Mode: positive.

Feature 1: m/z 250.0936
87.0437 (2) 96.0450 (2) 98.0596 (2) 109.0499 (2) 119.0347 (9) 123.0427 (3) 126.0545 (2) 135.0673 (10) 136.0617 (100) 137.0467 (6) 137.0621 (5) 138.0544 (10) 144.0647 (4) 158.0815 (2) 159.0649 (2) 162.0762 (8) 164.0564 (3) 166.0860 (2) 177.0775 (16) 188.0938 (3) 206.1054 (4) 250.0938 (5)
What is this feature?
C10H12N5O3+; most likely C10H11N5O3 as [M+H]+. No structure assigned. RT = 24 s.
Peak formulas, by exact mass: 119.0347 C5H3N4+; 136.0617 C5H6N5+; 138.0544 C7H8NO2+; 144.0647 C6H10NO3+; 177.0775 C8H9N4O+ (C2H3NO2 lost); 250.0938 C10H12N5O3+ (precursor)

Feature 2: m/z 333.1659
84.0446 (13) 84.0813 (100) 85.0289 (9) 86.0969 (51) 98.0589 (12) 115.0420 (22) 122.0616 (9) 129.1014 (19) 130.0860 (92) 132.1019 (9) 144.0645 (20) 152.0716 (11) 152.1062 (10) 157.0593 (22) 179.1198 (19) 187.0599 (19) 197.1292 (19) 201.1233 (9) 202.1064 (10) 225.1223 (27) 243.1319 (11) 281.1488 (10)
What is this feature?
Tentative composition C14H25N2O7+. RT = 44 s.
Peak formulas, by exact mass: 84.0446 C4H6NO+; 84.0813 C5H10N+; 85.0289 C4H5O2+; 86.0969 C5H12N+; 115.0420 C8H5N+•; 129.1014 C6H13N2O+; 130.0860 C6H12NO2+; 132.1019 C6H14NO2+; 144.0645 C6H10NO3+; 152.1062 C9H14NO+; 187.0599 C8H11O5+; 201.1233 C9H17N2O3+; 202.1064 C9H16NO4+; 225.1223 C11H17N2O3+

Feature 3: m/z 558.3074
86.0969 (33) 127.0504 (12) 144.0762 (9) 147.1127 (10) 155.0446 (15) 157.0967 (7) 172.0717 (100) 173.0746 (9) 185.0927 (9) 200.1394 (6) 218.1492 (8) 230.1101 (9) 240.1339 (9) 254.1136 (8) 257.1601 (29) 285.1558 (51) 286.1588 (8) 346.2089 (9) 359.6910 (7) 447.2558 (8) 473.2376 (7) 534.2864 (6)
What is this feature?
Low-mass fragments fit 172.0717 C6H10N3O3+, 157.0967 C7H13N2O2+, 155.0446 C6H7N2O3+, 147.1127 C6H15N2O2+, 144.0762 C5H10N3O2+, 127.0504 C5H7N2O2+, 86.0969 C5H12N+. Commonly read as 86.0969 (leucine or isoleucine immonium), though other structures fit. RT = 165 s

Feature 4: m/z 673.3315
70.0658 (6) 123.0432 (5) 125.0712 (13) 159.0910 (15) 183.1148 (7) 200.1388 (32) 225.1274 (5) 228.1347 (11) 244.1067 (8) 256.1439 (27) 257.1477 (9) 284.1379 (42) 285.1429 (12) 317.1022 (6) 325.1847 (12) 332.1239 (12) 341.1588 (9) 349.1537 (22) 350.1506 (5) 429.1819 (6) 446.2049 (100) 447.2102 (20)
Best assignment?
Low-mass fragments fit 159.0910 C10H11N2+, 125.0712 C6H9N2O+. RT = 202 s

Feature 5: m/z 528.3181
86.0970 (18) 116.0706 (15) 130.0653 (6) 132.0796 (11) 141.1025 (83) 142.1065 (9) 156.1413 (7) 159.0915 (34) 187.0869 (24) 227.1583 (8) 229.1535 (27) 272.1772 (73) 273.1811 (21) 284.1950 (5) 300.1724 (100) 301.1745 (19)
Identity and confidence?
Tentative composition C28H42N5O5+. RT = 237 s.
Peak formulas, by exact mass: 86.0970 C5H12N+; 116.0706 C5H10NO2+; 130.0653 C9H8N+; 141.1025 C7H13N2O+; 159.0915 C10H11N2+; 187.0869 C11H11N2O+; 229.1535 C11H21N2O3+; 272.1772 C18H24O2+•; 300.1724 C19H24O3+•

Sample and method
Organism: Malus domestica
Mass spectrometer: maXis
This injection: material: apple cider; strain: Granny
